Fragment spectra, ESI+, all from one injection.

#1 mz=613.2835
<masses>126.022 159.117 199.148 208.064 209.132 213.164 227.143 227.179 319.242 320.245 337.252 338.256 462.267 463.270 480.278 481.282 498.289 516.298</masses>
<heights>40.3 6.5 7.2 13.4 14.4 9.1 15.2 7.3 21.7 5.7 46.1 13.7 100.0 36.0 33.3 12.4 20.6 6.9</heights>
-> [M+NH4]+ of C26H45NO10S2; a weak lead is 3-Sulfocholyltaurine, CC(CCC(=O)NCCS(=O)(=O)O)C1CCC2C3C(O)CC4CC(OS(=O)(=O)O)CCC4(C)C3CC(O)C12C or something close to it. Likely class: Steroids and steroid derivatives. Elutes at 3.4 min.
Annotated peaks: m/z 126.022 C2H8NO3S+ | m/z 159.117 C12H15+ | m/z 199.148 C15H19+ | m/z 208.064 C7H14NO4S+ | m/z 213.164 C16H21+ | m/z 227.143 C16H19O+ | m/z 227.179 C17H23+ | m/z 462.267 C22H40NO9+ | m/z 480.278 C22H42NO10+ | m/z 498.289 C23H48NO6S2+ | m/z 516.298 C26H46NO7S+ (H3NO3S lost)
Candidates for C26H45NO10S2 [M+NH4]+, with the chance of each: 0.28 3-Sulfocholyltaurine, CC(CCC(=O)NCCS(=O)(=O)O)C1CCC2C3C(O)CC4CC(OS(=O)(=O)O)CCC4(C)C3CC(O)C12C | 0.14 CC(CCC(=O)NCCS(=O)(=O)O)C1CCC2C3C(OS(=O)(=O)O)CC4CC(O)CCC4(C)C3CC(O)C12C | 0.03 CC(CCC(=O)NCCS(=O)(=O)O)C1CCC2C3C(O)CC4CC(O)CCC4(C)C3CC(OS(=O)(=O)O)C12C (in silico) | 0.55 none of these

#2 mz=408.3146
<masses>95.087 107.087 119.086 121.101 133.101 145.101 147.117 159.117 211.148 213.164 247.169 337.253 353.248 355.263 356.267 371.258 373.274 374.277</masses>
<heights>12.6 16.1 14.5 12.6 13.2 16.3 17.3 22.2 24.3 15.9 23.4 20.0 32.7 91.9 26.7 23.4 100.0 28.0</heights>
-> Fragments with one fitting formula: 159.117 C12H15+, 147.117 C11H15+, 145.101 C11H13+, 119.086 C9H11+. Elutes at 3.4 min.

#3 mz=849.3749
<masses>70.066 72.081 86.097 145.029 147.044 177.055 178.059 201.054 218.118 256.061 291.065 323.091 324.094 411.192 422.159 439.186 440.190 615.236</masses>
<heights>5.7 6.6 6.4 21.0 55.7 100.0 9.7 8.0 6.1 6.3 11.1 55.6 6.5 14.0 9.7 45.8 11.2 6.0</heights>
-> Fragments with one fitting formula: 86.097 C5H12N+, 72.081 C4H10N+, 70.066 C4H8N+. Elutes at 3.5 min.

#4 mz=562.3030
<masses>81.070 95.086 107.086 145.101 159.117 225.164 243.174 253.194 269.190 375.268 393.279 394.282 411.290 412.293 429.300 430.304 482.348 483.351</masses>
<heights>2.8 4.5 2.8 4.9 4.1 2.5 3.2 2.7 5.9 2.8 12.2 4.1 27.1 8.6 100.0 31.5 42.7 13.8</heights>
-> Tentative composition C27H48NO9S+. Elutes at 3.7 min.

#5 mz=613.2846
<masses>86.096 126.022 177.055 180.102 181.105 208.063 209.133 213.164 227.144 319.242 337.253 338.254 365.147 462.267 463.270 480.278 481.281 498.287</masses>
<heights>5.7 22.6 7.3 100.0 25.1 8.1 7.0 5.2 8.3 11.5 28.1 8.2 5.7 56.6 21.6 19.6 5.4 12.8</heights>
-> [M+NH4]+ of C26H45NO10S2; a weak lead is 3-Sulfocholyltaurine, CC(CCC(=O)NCCS(=O)(=O)O)C1CCC2C3C(O)CC4CC(OS(=O)(=O)O)CCC4(C)C3CC(O)C12C or something close to it. Likely class: Steroids and steroid derivatives. Elutes at 3.8 min.
Annotated peaks: m/z 86.096 C5H12N+ | m/z 126.022 C2H8NO3S+ | m/z 177.055 C10H9O3+ | m/z 180.102 C10H14NO2+ | m/z 208.063 C7H14NO4S+ | m/z 213.164 C16H21+ | m/z 227.144 C16H19O+ | m/z 365.147 C16H29O5S2+ | m/z 462.267 C22H40NO9+
Candidates for C26H45NO10S2 [M+NH4]+, with the chance of each: 0.13 3-Sulfocholyltaurine, CC(CCC(=O)NCCS(=O)(=O)O)C1CCC2C3C(O)CC4CC(OS(=O)(=O)O)CCC4(C)C3CC(O)C12C | 0.06 CC(CCC(=O)NCCS(=O)(=O)O)C1CCC2C3C(OS(=O)(=O)O)CC4CC(O)CCC4(C)C3CC(O)C12C | 0.04 CC(CCC(=O)NCCS(=O)(=O)O)C1CCC2C3C(OS(=O)(=O)O)C(O)C4CC(O)CCC4(C)C3CCC12C | 0.77 none of these

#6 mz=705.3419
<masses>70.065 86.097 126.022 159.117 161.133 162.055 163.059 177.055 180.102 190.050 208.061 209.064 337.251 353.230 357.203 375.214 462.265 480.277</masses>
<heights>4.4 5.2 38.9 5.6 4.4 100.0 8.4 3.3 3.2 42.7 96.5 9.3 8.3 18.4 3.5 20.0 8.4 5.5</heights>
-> Fragments with one fitting formula: 159.117 C12H15+, 86.097 C5H12N+. Elutes at 3.8 min.

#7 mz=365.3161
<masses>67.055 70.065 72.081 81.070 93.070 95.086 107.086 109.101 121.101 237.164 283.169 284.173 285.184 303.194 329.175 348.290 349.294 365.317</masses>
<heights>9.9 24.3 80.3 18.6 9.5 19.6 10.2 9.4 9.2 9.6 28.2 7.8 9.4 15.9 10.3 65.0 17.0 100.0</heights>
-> A weak lead: FA 18:3;O amide of putrescine, C22H40N2O2, [M+H]+. Elutes at 4.0 min.
Annotated peaks: m/z 67.055 C5H7+ | m/z 70.065 C4H8N+ | m/z 72.081 C4H10N+ | m/z 81.070 C6H9+ | m/z 93.070 C7H9+ | m/z 95.086 C7H11+ | m/z 107.086 C8H11+ | m/z 109.101 C8H13+ | m/z 348.290 C22H38NO2+ (NH3 lost) | m/z 365.317 precursor

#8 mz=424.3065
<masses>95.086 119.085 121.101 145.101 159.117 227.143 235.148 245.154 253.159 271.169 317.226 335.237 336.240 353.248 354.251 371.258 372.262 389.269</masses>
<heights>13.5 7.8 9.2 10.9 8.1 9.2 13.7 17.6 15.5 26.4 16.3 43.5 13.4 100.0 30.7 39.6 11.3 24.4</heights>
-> [M+NH4]+ of C24H38O5; probably 7-Ketodeoxycholic acid, CC(CCC(=O)O)C1CCC2C3C(=O)CC4CC(O)CCC4(C)C3CC(O)C12C or a near isomer. Likely class: Steroids and steroid derivatives. Elutes at 4.0 min.
Annotated peaks: m/z 95.086 C7H11+ | m/z 119.085 C9H11+ | m/z 145.101 C11H13+ | m/z 159.117 C12H15+ | m/z 227.143 C16H19O+ | m/z 335.237 C24H31O+ (H11NO4 lost) | m/z 353.248 C24H33O2+ (H9NO3 lost) | m/z 371.258 C24H35O3+ (2 H2O + NH3 lost) | m/z 389.269 C24H37O4+ (H2O + NH3 lost)
Candidates for C24H38O5 [M+NH4]+, with the chance of each: 0.45 7-Ketodeoxycholic acid, CC(CCC(=O)O)C1CCC2C3C(=O)CC4CC(O)CCC4(C)C3CC(O)C12C | 0.55 none of these

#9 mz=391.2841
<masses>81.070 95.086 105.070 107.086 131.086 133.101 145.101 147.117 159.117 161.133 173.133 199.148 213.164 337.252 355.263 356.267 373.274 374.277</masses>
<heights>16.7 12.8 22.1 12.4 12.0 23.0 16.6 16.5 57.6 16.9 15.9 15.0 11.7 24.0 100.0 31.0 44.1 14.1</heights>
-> [M+H-H2O]+ of C24H40O5; probably cholic acid, CC(CCC(=O)O)C1CCC2C3C(O)CC4CC(O)CCC4(C)C3CC(O)C12C or a near isomer. Likely class: Steroids and steroid derivatives. Elutes at 4.1 min.
Annotated peaks: m/z 81.070 C6H9+ | m/z 95.086 C7H11+ | m/z 105.070 C8H9+ | m/z 107.086 C8H11+ | m/z 131.086 C10H11+ | m/z 145.101 C11H13+ | m/z 147.117 C11H15+ | m/z 159.117 C12H15+ | m/z 161.133 C12H17+ | m/z 173.133 C13H17+ | m/z 199.148 C15H19+ | m/z 213.164 C16H21+ | m/z 337.252 C24H33O+ (3 H2O lost) | m/z 355.263 C24H35O2+ (2 H2O lost) | m/z 373.274 C24H37O3+ (H2O lost)
Candidates, with the chance of each: 0.35 cholic acid, CC(CCC(=O)O)C1CCC2C3C(O)CC4CC(O)CCC4(C)C3CC(O)C12C as [M+H-H2O]+ | 0.04 CC(CCC(=O)O)C1CCC2C3CCC4CC(O)CCC4(C)C34OC4CC12C as [M+H]+ | 0.04 3beta-Hydroxy-11-oxo-5beta-cholan-24-oic Acid, CC(CCC(=O)O)C1CCC2C3CCC4CC(O)CCC4(C)C3C(=O)CC12C as [M+H]+ | 0.04 CC(CCC(=O)O)C1CCC2C3C(O)CC4CC(O)CCC4(C)C3C(O)CC12C as [M+H-H2O]+ | 0.04 3alpha,12alpha,15alpha-Trihydroxy-5beta-cholan-24-oic Acid, CC(CCC(=O)O)C1CC(O)C2C3CCC4CC(O)CCC4(C)C3CC(O)C12C as [M+H-H2O]+ | 0.49 none of these

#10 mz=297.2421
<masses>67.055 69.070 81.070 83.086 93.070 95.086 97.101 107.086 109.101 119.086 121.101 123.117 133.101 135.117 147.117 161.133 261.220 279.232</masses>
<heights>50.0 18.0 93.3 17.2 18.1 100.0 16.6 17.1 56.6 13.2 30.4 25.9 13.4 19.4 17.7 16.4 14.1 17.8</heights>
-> A weak lead: FA 18:1;O2, C18H34O4, [M+H-H2O]+. Elutes at 4.2 min.
Annotated peaks: m/z 67.055 C5H7+ | m/z 69.070 C5H9+ | m/z 81.070 C6H9+ | m/z 83.086 C6H11+ | m/z 93.070 C7H9+ | m/z 95.086 C7H11+ | m/z 97.101 C7H13+ | m/z 107.086 C8H11+ | m/z 109.101 C8H13+ | m/z 119.086 C9H11+ | m/z 123.117 C9H15+ | m/z 135.117 C10H15+ | m/z 147.117 C11H15+ | m/z 161.133 C12H17+ | m/z 261.220 C18H29O+ (2 H2O lost) | m/z 279.232 C18H31O2+ (H2O lost)

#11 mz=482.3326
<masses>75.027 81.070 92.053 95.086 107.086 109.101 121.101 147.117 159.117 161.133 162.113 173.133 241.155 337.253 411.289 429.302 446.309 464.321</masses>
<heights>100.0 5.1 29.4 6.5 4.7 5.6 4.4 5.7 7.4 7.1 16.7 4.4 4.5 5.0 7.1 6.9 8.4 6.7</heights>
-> [M+H]+ of C27H47NO4S; best candidate, uncertain: CSCCNC(=O)CCC(C)C1CCC2C3C(O)C(O)C4CC(O)CCC4(C)C3CCC12C. Likely class: Steroids and steroid derivatives. Elutes at 4.2 min.
Annotated peaks: m/z 75.027 C3H7S+ | m/z 81.070 C6H9+ | m/z 92.053 C3H10NS+ | m/z 95.086 C7H11+ | m/z 107.086 C8H11+ | m/z 109.101 C8H13+ | m/z 147.117 C11H15+ | m/z 159.117 C12H15+ | m/z 161.133 C12H17+ | m/z 162.113 C7H16NO3+ | m/z 173.133 C13H17+ | m/z 337.253 C24H33O+ | m/z 429.302 C24H45O4S+ (C3H3N lost) | m/z 446.309 C27H44NO2S+ (2 H2O lost) | m/z 464.321 C27H46NO3S+ (H2O lost)
Candidates for C27H47NO4S [M+H]+, with the chance of each: 0.55 CSCCNC(=O)CCC(C)C1CCC2C3C(O)C(O)C4CC(O)CCC4(C)C3CCC12C | 0.17 CSCCNC(=O)CCC(C)C1CCC2C3C(O)CC4CC(O)CCC4(C)C3CC(O)C12C | 0.28 none of these

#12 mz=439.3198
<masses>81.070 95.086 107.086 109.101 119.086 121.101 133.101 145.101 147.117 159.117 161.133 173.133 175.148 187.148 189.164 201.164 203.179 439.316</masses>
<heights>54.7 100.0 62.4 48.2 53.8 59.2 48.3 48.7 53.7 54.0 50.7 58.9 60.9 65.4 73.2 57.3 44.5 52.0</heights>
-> Tentative formulas, best first: C29H43O3+ 0.87. If C29H43O3+: assigned ions: 203.179 C15H23+, 201.164 C15H21+, 189.164 C14H21+, 187.148 C14H19+, 175.148 C13H19+, 173.133 C13H17+, 161.133 C12H17+, 159.117 C12H15+, 147.117 C11H15+, 145.101 C11H13+, 119.086 C9H11+, 109.101 C8H13+, 107.086 C8H11+, 95.086 C7H11+, 81.070 C6H9+. Elutes at 4.4 min.

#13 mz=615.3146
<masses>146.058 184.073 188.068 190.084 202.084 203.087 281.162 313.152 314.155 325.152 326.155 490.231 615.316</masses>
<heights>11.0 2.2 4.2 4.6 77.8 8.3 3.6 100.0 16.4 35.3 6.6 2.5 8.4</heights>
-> Likely Urobilinogen, CCC1=C(C)C(Cc2[nH]c(Cc3[nH]c(CC4NC(=O)C(C)=C4CC)c(C)c3CCC(=O)O)c(CCC(=O)O)c2C)NC1=O (C33H44N4O6, [M+Na]+). Elutes at 4.5 min.
Annotated peaks: m/z 146.058 C7H9NNaO+ | m/z 188.068 C9H11NNaO2+ | m/z 190.084 C9H13NNaO2+ | m/z 202.084 C10H13NNaO2+ | m/z 615.316 precursor
Candidates for C33H44N4O6 [M+Na]+, with the chance of each: 0.73 Urobilinogen, CCC1=C(C)C(Cc2[nH]c(Cc3[nH]c(CC4NC(=O)C(C)=C4CC)c(C)c3CCC(=O)O)c(CCC(=O)O)c2C)NC1=O | 0.08 CCC1=C(C)C(Cc2[nH]c(Cc3[nH]c(CC4NC(=O)C(CC)=C4C)c(C)c3CCC(=O)O)c(CCC(=O)O)c2C)NC1=O | 0.19 none of these

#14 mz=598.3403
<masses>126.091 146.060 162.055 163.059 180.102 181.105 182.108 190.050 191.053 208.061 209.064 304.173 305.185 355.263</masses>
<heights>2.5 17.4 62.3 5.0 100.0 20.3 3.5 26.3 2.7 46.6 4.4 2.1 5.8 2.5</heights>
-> Tentative formulas, best first: C31H52NO8S+ 0.13. Elutes at 4.5 min.

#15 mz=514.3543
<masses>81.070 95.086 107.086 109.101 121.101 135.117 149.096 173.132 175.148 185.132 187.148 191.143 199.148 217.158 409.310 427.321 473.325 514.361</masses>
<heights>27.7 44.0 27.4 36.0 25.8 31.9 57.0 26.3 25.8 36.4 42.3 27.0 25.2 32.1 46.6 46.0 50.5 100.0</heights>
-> Tentative formulas, best first: C31H48NO5+ 0.34. Fragments with one fitting formula: 173.132 C13H17+, 135.117 C10H15+, 109.101 C8H13+, 107.086 C8H11+, 95.086 C7H11+, 81.070 C6H9+. Elutes at 4.6 min.

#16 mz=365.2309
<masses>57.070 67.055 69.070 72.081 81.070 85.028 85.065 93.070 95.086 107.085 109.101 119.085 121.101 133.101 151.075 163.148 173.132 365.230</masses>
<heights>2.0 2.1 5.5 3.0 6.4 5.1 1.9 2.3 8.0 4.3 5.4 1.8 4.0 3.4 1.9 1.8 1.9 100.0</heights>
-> Fragments with one fitting formula: 173.132 C13H17+, 163.148 C12H19+, 119.085 C9H11+, 109.101 C8H13+, 107.085 C8H11+, 95.086 C7H11+, 93.070 C7H9+, 85.028 C4H5O2+, 81.070 C6H9+, 72.081 C4H10N+, 69.070 C5H9+, 67.055 C5H7+, 57.070 C4H9+. Elutes at 4.6 min.

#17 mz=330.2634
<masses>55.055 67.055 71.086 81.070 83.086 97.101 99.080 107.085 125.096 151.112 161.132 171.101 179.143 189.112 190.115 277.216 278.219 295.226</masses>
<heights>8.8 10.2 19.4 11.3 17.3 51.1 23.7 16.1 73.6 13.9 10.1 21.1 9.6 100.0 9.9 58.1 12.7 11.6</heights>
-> Likely formula C18H32O4 ([M+NH4]+, ion C18H36NO4+). Likely class: Fatty Acyls. Elutes at 4.7 min.
Annotated peaks: m/z 55.055 C4H7+ | m/z 67.055 C5H7+ | m/z 71.086 C5H11+ | m/z 81.070 C6H9+ | m/z 83.086 C6H11+ | m/z 97.101 C7H13+ | m/z 99.080 C6H11O+ | m/z 107.085 C8H11+ | m/z 125.096 C8H13O+ | m/z 151.112 C10H15O+ | m/z 161.132 C12H17+ | m/z 171.101 C9H15O3+ | m/z 179.143 C12H19O+ | m/z 189.112 C9H17O4+ | m/z 277.216 C18H29O2+ (2 H2O + NH3 lost) | m/z 295.226 C18H31O3+ (H2O + NH3 lost)
Candidates for C18H32O4 [M+NH4]+, with the chance of each: 0.49 9-[(Z)-non-2-enoxy]-9-oxononanoic acid, CCCCCCC=CCOC(=O)CCCCCCCC(=O)O | 0.51 none of these

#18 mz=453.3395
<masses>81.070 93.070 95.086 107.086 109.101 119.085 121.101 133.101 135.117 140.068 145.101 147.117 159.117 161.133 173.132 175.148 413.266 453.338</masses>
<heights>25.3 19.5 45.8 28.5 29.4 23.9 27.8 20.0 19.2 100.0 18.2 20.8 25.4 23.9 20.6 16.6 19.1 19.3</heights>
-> Composition C30H45O3+; not identified further. Elutes at 4.8 min.
Annotated peaks: m/z 81.070 C6H9+ | m/z 93.070 C7H9+ | m/z 95.086 C7H11+ | m/z 107.086 C8H11+ | m/z 109.101 C8H13+ | m/z 119.085 C9H11+ | m/z 135.117 C10H15+ | m/z 145.101 C11H13+ | m/z 147.117 C11H15+ | m/z 159.117 C12H15+ | m/z 161.133 C12H17+ | m/z 173.132 C13H17+ | m/z 175.148 C13H19+ | m/z 453.338 precursor

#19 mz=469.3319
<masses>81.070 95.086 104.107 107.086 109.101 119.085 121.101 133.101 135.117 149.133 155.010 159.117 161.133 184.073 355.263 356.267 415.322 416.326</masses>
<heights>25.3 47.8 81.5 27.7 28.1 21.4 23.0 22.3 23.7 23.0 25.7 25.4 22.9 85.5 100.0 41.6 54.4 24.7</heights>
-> Fragments with one fitting formula: 161.133 C12H17+, 159.117 C12H15+, 149.133 C11H17+, 135.117 C10H15+, 119.085 C9H11+, 109.101 C8H13+, 107.086 C8H11+, 104.107 C5H14NO+, 95.086 C7H11+, 81.070 C6H9+. Commonly read as 104.107 (choline), though other structures fit. Elutes at 4.9 min.

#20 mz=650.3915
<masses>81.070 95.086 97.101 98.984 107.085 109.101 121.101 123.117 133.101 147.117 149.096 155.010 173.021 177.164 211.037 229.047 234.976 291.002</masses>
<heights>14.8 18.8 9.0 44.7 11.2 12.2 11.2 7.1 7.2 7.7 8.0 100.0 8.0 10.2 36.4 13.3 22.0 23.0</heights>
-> Tentative composition C35H56NO10+. This scan alone may not settle the call. Much of the strong signal is not assigned to this ion. Elutes at 5.1 min.

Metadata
Species: Mus musculus
Acquired on: Q Exactive
Preparation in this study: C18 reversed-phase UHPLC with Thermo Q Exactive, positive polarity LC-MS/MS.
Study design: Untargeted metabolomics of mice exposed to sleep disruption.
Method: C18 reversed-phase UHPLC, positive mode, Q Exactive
Treatment: sleep disruption (group not specified)
Strain: C57BL/6N
Title: ONR MouseStudy
